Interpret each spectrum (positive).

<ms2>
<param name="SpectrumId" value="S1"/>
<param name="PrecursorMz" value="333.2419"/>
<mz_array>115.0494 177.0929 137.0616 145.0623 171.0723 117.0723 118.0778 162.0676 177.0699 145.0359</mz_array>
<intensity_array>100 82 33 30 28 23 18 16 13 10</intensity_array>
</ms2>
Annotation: The ion is C21H33O3+. Much of the strong signal is not assigned to this ion. tR 1.4 min. Collision energy 20.

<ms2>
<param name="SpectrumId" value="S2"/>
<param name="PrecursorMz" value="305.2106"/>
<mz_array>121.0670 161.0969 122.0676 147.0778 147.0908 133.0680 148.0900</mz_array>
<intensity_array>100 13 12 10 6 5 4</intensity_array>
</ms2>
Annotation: Ion formula probably C19H29O3+. Another ion of the same compound would help confirm this. Much of the strong signal is not assigned to this ion. tR 1.5 min. Collision energy 20.

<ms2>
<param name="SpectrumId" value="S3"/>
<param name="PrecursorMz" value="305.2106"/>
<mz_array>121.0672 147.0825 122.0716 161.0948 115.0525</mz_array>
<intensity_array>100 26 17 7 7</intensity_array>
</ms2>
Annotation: Ion formula probably C19H29O3+. Another ion of the same compound would help confirm this. Much of the strong signal is not assigned to this ion. tR 1.5 min. Collision energy 20.

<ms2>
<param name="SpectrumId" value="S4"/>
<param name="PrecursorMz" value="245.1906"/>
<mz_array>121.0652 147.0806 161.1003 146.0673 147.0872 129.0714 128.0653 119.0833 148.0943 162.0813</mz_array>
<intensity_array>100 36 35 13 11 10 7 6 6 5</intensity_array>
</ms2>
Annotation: Ion formula probably C17H25O+. A better scan would help confirm this. tR 1.5 min. Collision energy 20.
Candidates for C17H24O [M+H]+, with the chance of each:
  2-methyl-6-(5,5,6-trimethyl-2-bicyclo[2.2.1]heptanyl)phenol, Cc1cccc(C2CC3CC2C(C)C3(C)C)c1O 9%
  C=C1CCCC(C)(C)C1Cc1ccc(OC)cc1 4%
  1-[(1E,3E)-deca-1,3-dienyl]-4-methoxybenzene, CCCCCCC=CC=Cc1ccc(OC)cc1 3%
  none of these 84%
Peak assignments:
  147.0806 C10H11O+ (loss of C7H14)
  121.0652 C8H9O+

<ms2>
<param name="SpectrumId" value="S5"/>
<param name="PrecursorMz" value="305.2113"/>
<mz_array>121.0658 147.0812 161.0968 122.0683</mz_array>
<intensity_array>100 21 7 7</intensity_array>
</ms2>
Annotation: Ion formula probably C19H29O3+. tR 1.5 min. Collision energy 20.
Peak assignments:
  161.0968 C11H13O+
  147.0812 C10H11O+
  121.0658 C8H9O+

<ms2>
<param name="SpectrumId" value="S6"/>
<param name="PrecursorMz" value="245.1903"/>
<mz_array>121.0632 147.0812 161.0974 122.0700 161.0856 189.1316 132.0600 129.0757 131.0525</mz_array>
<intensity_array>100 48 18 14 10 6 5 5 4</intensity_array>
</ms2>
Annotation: Ion formula probably C17H25O+. A better scan would help confirm this. Much of the strong signal is not assigned to this ion. tR 1.6 min. Collision energy 20.

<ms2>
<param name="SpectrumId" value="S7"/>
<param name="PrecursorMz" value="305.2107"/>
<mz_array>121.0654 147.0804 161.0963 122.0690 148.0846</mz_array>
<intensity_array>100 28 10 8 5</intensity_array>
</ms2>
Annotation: Ion formula probably C19H29O3+. tR 1.6 min. Collision energy 20.
Peak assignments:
  161.0963 C11H13O+
  147.0804 C10H11O+
  121.0654 C8H9O+

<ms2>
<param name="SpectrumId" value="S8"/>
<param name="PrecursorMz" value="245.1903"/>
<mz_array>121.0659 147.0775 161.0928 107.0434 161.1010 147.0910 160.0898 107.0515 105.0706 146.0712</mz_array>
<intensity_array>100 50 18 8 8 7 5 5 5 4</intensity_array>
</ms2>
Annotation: Ion formula probably C17H25O+. tR 1.6 min. Collision energy 20.
Peak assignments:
  121.0659 C8H9O+
  105.0706 C8H9+

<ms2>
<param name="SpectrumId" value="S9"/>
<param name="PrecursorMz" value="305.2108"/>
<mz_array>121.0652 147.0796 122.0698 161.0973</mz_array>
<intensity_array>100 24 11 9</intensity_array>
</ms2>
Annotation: Ion formula probably C19H29O3+. tR 1.6 min. Collision energy 20.
Peak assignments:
  147.0796 C10H11O+
  121.0652 C8H9O+

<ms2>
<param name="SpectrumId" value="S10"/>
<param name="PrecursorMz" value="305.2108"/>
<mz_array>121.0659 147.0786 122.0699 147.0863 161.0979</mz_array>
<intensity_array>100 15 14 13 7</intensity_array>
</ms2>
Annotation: Ion formula probably C19H29O3+. Another ion of the same compound would help confirm this. tR 1.6 min. Collision energy 20.
Peak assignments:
  121.0659 C8H9O+

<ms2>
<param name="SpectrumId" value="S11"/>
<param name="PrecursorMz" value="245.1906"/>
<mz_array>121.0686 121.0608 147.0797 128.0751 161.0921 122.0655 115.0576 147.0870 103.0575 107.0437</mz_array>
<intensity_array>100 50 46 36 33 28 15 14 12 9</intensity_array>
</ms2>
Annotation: Ion formula probably C17H25O+. A better scan would help confirm this. Much of the strong signal is not assigned to this ion. tR 1.6 min. Collision energy 20.

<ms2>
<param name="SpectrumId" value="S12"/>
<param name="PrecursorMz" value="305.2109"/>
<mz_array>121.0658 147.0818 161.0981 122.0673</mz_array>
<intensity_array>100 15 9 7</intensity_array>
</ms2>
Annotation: Ion formula probably C19H29O3+. Another ion of the same compound would help confirm this. tR 1.6 min. Collision energy 20.
Peak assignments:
  121.0658 C8H9O+

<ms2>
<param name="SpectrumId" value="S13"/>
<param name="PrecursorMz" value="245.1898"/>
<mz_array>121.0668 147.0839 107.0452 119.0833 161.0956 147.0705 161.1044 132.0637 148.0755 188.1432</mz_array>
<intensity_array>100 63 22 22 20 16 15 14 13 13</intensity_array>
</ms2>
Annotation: Ion formula probably C17H25O+. A better scan would help confirm this. Much of the strong signal is not assigned to this ion. tR 1.6 min. Collision energy 20.

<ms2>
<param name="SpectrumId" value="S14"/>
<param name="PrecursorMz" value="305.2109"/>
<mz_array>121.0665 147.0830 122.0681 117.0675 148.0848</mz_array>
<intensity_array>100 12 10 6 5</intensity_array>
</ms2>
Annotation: Ion formula probably C19H29O3+. Another ion of the same compound would help confirm this. Much of the strong signal is not assigned to this ion. tR 1.6 min. Collision energy 20.

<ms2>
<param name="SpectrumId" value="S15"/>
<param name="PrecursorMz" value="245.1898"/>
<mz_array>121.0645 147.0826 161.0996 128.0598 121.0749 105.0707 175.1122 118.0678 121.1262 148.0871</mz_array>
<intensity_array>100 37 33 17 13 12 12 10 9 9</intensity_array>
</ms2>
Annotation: Ion formula probably C17H25O+. tR 1.6 min. Collision energy 20.
Candidates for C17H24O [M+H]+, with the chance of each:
  2-methyl-6-(5,5,6-trimethyl-2-bicyclo[2.2.1]heptanyl)phenol, Cc1cccc(C2CC3CC2C(C)C3(C)C)c1O 13%
  C=C1CCCC(C)(C)C1Cc1ccc(OC)cc1 6%
  1-[(1E,3E)-deca-1,3-dienyl]-4-methoxybenzene, CCCCCCC=CC=Cc1ccc(OC)cc1 4%
  none of these 77%
Peak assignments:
  175.1122 C12H15O+ (loss of C5H10)
  121.0645 C8H9O+
  105.0707 C8H9+

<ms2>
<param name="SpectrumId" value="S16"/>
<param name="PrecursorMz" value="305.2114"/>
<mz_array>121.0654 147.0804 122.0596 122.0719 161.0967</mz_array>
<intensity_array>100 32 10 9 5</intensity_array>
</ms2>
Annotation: Ion formula probably C19H29O3+. tR 1.6 min. Collision energy 20.
Peak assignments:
  161.0967 C11H13O+
  147.0804 C10H11O+
  121.0654 C8H9O+

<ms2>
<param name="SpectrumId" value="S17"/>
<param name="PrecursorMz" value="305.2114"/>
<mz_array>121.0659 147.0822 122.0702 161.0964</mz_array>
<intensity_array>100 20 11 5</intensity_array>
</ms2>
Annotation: Ion formula probably C19H29O3+. Another ion of the same compound would help confirm this. tR 1.6 min. Collision energy 20.
Peak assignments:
  161.0964 C11H13O+
  121.0659 C8H9O+

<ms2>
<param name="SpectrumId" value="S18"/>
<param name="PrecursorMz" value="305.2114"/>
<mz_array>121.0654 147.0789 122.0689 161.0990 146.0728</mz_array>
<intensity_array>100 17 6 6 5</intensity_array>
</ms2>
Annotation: Ion formula probably C19H29O3+. Another ion of the same compound would help confirm this. tR 1.6 min. Collision energy 20.
Peak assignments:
  121.0654 C8H9O+

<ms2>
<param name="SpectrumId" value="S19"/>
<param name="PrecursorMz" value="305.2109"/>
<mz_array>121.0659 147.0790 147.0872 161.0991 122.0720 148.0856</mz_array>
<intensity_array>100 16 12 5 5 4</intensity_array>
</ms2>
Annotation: Ion formula probably C19H29O3+. Another ion of the same compound would help confirm this. tR 1.6 min. Collision energy 20.
Peak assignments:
  121.0659 C8H9O+

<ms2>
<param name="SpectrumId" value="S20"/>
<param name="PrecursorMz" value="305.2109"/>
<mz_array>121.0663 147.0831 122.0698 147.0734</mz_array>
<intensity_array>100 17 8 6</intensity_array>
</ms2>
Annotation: Ion formula probably C19H29O3+. Another ion of the same compound would help confirm this. Much of the strong signal is not assigned to this ion. tR 1.6 min. Collision energy 20.

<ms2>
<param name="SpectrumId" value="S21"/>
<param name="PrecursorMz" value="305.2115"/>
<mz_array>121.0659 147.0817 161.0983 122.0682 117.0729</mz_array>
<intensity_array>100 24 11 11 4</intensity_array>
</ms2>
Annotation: Fragments with one fitting formula: 121.0659 C8H9O+. Tentative formulas, best first: C19H29O3+ 0.49. tR 1.7 min. Collision energy 20.

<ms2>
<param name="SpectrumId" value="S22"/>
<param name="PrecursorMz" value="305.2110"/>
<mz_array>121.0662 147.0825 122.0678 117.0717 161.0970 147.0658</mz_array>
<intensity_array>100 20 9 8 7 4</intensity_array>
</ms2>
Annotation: Ion formula probably C19H29O3+. Another ion of the same compound would help confirm this. tR 1.7 min. Collision energy 20.

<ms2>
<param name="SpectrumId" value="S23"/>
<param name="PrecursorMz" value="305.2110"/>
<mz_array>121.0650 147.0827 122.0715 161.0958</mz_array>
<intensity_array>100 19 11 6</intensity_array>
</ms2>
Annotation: Ion formula probably C19H29O3+. tR 1.7 min. Collision energy 20.
Peak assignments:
  161.0958 C11H13O+
  122.0715 C8H10O+•
  121.0650 C8H9O+

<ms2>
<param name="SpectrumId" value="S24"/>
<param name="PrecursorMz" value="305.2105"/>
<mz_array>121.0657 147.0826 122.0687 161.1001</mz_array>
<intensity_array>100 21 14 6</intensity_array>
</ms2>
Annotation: Ion formula probably C19H29O3+. Another ion of the same compound would help confirm this. tR 1.7 min. Collision energy 20.
Peak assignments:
  121.0657 C8H9O+

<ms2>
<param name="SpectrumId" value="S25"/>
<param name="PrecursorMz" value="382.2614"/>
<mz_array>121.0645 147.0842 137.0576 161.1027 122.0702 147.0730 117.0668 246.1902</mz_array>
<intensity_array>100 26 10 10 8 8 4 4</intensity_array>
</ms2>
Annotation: Tentative formulas, best first: C18H40NO5S+ 0.09. tR 1.7 min. Collision energy 20.

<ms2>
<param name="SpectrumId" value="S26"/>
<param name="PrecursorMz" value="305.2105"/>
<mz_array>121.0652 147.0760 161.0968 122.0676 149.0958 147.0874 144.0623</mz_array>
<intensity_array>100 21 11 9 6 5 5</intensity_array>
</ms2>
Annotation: Ion formula probably C19H29O3+. Another ion of the same compound would help confirm this. tR 1.7 min. Collision energy 20.
Peak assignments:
  161.0968 C11H13O+
  149.0958 C10H13O+
  121.0652 C8H9O+

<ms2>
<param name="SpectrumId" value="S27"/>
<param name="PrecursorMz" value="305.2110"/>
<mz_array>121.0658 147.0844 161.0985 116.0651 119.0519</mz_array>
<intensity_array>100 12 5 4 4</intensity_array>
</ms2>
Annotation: Ion formula probably C19H29O3+. Another ion of the same compound would help confirm this. tR 1.7 min. Collision energy 20.
Peak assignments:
  121.0658 C8H9O+

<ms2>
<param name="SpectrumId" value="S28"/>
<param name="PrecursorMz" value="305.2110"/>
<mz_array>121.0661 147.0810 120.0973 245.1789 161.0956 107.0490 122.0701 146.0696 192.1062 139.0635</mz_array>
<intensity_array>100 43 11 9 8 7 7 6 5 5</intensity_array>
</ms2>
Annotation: Ion formula probably C19H29O3+. Another ion of the same compound would help confirm this. tR 1.7 min. Collision energy 20.

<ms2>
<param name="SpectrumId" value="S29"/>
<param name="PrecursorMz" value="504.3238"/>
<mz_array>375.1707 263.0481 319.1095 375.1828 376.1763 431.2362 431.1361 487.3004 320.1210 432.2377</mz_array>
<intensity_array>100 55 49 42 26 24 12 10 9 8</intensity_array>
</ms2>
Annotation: C29H47NO4P+; most likely C29H43O4P as [M+NH4]+. No structure assigned. Another ion of the same compound would help confirm this. tR 1.8 min. Collision energy 20.
Peak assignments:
  487.3004 C29H44O4P+ (loss of NH3)
  431.2362 C25H36O4P+ (loss of C4H11N)
  375.1707 C21H28O4P+
  319.1095 C17H20O4P+

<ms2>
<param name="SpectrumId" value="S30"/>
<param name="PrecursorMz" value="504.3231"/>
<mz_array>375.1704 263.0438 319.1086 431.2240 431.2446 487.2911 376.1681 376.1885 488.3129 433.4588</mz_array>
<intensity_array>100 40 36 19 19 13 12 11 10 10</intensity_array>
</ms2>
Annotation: C29H47NO4P+; most likely C29H43O4P as [M+NH4]+. No structure assigned. Another ion of the same compound would help confirm this. tR 1.8 min. Collision energy 20.
Peak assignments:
  376.1681 C20H27NO4P+
  375.1704 C21H28O4P+
  319.1086 C17H20O4P+

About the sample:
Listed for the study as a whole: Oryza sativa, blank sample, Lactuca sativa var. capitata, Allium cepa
MS platform: Waters Xevo G2 Q-Tof
This injection: organism: Zingiber officinale; tissue: leaf, stem
Project: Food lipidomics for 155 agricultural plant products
